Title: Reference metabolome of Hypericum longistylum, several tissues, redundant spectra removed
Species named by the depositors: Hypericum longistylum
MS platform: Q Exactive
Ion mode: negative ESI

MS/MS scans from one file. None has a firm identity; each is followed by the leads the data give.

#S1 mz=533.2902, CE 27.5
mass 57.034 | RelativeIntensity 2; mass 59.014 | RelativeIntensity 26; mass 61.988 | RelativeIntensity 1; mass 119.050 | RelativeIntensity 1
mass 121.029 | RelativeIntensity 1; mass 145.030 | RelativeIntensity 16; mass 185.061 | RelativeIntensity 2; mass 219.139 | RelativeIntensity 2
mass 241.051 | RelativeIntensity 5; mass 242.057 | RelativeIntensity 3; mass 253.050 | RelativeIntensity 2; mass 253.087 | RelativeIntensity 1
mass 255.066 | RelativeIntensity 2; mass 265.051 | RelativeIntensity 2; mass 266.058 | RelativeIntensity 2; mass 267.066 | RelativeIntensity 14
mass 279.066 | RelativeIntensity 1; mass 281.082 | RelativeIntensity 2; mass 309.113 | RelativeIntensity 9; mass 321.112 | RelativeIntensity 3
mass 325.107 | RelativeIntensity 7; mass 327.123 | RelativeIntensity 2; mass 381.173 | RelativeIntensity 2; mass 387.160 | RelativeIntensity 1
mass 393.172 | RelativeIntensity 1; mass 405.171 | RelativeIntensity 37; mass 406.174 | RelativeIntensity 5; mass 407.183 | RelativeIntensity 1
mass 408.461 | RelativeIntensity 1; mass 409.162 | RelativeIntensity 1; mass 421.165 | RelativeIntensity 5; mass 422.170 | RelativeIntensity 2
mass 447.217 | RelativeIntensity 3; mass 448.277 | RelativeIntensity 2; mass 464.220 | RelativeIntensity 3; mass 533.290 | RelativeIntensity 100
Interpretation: Ion formula probably C33H41O6-. Confidence 0.82.
Fragment ions: 533.290 C33H41O6- precursor; 447.217 C28H31O5-; 421.165 C25H25O6-; 405.171 C25H25O5-; 381.173 C23H25O5-; 327.123 C19H19O5-; 325.107 C19H17O5-; 321.112 C20H17O4-; 309.113 C19H17O4-; 281.082 C17H13O4-; 267.066 C16H11O4-; 265.051 C16H9O4-; 255.066 C15H11O4-; 253.087 C16H13O3-; 253.050 C15H9O4-; 241.051 C14H9O4-; 219.139 C14H19O2-; 185.061 C12H9O2-; 145.030 C9H5O2-; 59.014 C2H3O2-; 57.034 C3H5O-

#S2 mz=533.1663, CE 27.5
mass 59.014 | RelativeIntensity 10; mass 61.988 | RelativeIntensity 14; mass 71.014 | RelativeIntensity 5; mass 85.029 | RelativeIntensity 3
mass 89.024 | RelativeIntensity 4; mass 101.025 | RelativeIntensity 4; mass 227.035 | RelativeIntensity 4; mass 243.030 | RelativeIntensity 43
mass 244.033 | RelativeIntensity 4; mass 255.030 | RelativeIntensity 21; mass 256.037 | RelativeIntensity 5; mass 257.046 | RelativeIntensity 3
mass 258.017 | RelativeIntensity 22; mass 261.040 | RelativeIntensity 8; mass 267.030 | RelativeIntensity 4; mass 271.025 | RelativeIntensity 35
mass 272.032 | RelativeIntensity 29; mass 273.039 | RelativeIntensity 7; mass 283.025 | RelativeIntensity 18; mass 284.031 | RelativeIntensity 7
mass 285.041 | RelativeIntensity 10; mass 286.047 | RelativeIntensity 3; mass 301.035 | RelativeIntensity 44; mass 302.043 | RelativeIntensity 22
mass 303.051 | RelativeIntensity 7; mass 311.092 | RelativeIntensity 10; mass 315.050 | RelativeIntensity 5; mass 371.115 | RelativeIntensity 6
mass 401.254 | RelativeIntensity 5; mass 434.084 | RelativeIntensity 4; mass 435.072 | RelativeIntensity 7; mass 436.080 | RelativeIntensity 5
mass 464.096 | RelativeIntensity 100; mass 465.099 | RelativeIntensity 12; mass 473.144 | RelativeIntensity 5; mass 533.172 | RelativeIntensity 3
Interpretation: Ion formula probably C26H29O12-. Confidence 0.83.
Fragment ions: 533.172 C26H29O12- precursor; 464.096 C21H20O12-•; 435.072 C23H15O9-; 371.115 C20H19O7-; 315.050 C16H11O7-; 311.092 C18H15O5-; 303.051 C15H11O7-; 302.043 C15H10O7-•; 301.035 C15H9O7-; 285.041 C15H9O6-; 272.032 C14H8O6-•; 261.040 C13H9O6-; 243.030 C13H7O5-; 101.025 C4H5O3-; 71.014 C3H3O2-; 59.014 C2H3O2-

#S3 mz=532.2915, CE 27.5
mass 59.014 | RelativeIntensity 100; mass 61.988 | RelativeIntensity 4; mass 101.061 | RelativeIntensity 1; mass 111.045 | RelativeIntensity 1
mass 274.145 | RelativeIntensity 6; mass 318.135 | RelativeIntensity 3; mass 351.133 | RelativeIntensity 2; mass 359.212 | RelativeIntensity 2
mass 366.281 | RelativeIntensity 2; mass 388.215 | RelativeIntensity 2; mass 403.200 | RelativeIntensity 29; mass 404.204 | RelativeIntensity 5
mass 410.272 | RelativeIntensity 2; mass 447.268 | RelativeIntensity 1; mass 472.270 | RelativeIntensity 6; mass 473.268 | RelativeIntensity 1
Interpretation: Ion formula probably C29H42NO8-. Confidence 0.61.
Fragment ions: 472.270 C27H38NO6-; 403.200 C22H29NO6-•; 274.145 C16H20NO3-; 59.014 C2H3O2-
